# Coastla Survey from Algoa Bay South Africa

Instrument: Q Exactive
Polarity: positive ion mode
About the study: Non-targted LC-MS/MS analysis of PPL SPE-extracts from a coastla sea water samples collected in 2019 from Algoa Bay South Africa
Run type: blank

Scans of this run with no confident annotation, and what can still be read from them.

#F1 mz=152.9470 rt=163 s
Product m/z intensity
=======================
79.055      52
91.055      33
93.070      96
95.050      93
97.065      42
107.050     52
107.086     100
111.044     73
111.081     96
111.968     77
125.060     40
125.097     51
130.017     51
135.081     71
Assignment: No confident match or formula.

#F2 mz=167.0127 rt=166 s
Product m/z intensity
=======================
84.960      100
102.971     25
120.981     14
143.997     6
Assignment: Reads as inorganic or metal-containing ion.

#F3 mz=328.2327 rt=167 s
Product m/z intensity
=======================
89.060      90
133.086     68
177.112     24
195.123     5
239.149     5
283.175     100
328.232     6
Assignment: [M+NH4]+ of C14H30O7; best candidate, uncertain: CCOCCOCCOCCOCCOCCOCCO. Likely class: Organooxygen compounds.
Assigned peaks: 328.232 C14H34NO7+ precursor; 283.175 C12H27O7+ (C2H7N lost); 239.149 C10H23O6+ (C4H11NO lost); 195.123 C8H19O5+ (C6H15NO2 lost); 177.112 C8H17O4+ (C6H17NO3 lost); 133.086 C6H13O3+ (C8H21NO4 lost); 89.060 C4H9O2+
Possible structures for C14H30O7 [M+NH4]+ (probability): CCOCCOCCOCCOCCOCCOCCO 0.63; none of these 0.37

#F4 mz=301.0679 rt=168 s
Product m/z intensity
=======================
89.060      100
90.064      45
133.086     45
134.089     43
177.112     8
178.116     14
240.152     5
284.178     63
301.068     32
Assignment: Ion formula C14H14NaO6+; adduct and structure open. Another ion of the same compound would help confirm this.

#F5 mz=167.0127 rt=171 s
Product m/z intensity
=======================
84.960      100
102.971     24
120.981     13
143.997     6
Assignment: Reads as inorganic or metal-containing ion.

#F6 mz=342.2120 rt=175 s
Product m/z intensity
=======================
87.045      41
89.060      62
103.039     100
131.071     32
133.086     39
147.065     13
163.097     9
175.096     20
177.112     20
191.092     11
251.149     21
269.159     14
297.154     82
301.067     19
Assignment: [M+NH4]+ of C14H28O8; a weak lead is CCOC(=O)COCCOCCOCCOCCOCCO or something close to it.
Assigned peaks: 297.154 C12H25O8+ (C2H7N lost); 251.149 C11H23O6+ (C3H9NO2 lost); 177.112 C8H17O4+ (C6H15NO4 lost); 175.096 C8H15O4+ (C6H17NO4 lost); 163.097 C7H15O4+ (C7H17NO4 lost); 147.065 C6H11O4+ (C8H21NO4 lost); 133.086 C6H13O3+; 131.071 C6H11O3+; 103.039 C4H7O3+; 89.060 C4H9O2+; 87.045 C4H7O2+
Possible structures for C14H28O8 [M+NH4]+ (probability): CCOC(=O)COCCOCCOCCOCCOCCO 0.42; none of these 0.58

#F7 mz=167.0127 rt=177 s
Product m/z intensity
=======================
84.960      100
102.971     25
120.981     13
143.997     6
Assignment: Reads as inorganic or metal-containing ion.

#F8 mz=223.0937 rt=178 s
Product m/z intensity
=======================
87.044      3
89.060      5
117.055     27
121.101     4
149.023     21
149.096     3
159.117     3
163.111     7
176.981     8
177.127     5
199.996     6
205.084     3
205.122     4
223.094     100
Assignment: Tentative composition C10H16NaO4+. This scan alone may not settle the call.
